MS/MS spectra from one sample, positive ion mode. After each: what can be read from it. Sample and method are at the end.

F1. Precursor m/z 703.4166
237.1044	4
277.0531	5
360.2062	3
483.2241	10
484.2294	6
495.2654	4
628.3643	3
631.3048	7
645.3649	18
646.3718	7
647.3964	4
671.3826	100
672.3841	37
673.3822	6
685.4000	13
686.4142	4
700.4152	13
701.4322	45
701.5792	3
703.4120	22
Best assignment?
Precursor loses H2O to 685.4000, CH4O to 671.3826. Retention 16.2 min.

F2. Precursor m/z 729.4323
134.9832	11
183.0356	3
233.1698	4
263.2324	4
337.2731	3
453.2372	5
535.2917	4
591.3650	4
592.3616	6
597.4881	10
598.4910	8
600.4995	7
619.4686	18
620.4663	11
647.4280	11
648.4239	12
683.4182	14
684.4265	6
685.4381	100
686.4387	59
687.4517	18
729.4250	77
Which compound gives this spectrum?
Precursor loses CO2 to 685.4381, CH2O2 to 683.4182. Retention 16.3 min.

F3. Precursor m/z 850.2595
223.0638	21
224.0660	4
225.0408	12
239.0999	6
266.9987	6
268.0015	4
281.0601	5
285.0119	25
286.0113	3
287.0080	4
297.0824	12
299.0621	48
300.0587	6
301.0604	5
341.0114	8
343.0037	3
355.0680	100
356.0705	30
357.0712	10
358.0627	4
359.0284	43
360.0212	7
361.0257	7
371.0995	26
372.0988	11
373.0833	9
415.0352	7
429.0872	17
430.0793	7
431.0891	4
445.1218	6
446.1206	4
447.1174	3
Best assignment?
Likely siloxane background ion. Retention 16.5 min.

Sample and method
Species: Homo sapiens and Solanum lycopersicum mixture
Instrument: maXis
Extract: 70/30 methanol/water, SPE Oasis HLB
Serum percent: 0
Material: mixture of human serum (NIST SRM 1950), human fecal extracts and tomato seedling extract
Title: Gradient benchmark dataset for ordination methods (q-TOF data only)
